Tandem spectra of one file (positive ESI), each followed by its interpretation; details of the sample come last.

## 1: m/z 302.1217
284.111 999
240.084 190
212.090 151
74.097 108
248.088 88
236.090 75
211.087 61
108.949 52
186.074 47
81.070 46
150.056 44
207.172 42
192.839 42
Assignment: Ion formula C16H17N2O4+; adduct and structure open. What was isolated is the M+1 isotope of that ion. It comes off at 121 s.

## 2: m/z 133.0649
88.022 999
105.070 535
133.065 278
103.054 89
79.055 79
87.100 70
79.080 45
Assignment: Ion formula C9H9O+; adduct and structure open. Much of the strong signal is not assigned to this ion. It comes off at 126 s.

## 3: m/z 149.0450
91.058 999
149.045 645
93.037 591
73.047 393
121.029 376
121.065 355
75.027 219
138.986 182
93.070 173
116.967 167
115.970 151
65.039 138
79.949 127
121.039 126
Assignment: No confident match or formula. It comes off at 124 s.

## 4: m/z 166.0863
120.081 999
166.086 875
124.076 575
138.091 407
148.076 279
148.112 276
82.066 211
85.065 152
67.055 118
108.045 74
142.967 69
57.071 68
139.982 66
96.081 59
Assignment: Likely formula C9H11NO2 ([M+H]+, ion C9H12NO2+). It comes off at 121 s.
Annotated peaks: 57.071 C4H9+; 67.055 C5H7+; 82.066 C5H8N+; 85.065 C5H9O+; 96.081 C6H10N+; 108.045 C6H6NO+; 120.081 C8H10N+; 124.076 C7H10NO+; 138.091 C8H12NO+; 148.076 C9H10NO+; 166.086 C9H12NO2+ precursor

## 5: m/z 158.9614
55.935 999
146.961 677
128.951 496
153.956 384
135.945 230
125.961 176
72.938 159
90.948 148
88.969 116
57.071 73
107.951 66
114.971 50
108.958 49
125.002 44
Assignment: Reads as inorganic or metal-containing ion. It comes off at 128 s.

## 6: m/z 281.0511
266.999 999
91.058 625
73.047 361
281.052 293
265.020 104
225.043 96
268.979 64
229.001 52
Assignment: Reads as siloxane background ion. It comes off at 126 s.

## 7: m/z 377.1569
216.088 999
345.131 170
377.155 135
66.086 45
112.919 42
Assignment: Best ion formula, uncertain: C16H21N6O5+. It comes off at 122 s.
Annotated peaks: 345.131 C15H17N6O4+; 377.155 C16H21N6O5+ precursor

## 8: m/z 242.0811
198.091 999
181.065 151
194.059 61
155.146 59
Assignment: Likely formula C14H11NO3 ([M+H]+, ion C14H12NO3+). It comes off at 126 s.
Annotated peaks: 181.065 C13H9O+; 198.091 C13H12NO+
Chance of each structure for C14H11NO3 [M+H]+: 2,4-Dimethyl-furo[3,2-c]quinoline-8-carboxylic acid, Cc1cc2c(C)nc3ccc(C(=O)O)cc3c2o1 (0.08); O=C1C=C2N(C(=O)O)CC3CC23c2ccccc21 (0.04); other (0.88)

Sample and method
The study covers: Botrytis cinerea, Bacillus subtilis
MS platform: Q Exactive HF
Preparation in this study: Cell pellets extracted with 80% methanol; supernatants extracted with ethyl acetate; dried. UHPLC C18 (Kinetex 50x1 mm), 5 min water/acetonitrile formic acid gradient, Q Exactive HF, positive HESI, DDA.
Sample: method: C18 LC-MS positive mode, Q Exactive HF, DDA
Project: Botrytis-Bacillus - Interaction
Repository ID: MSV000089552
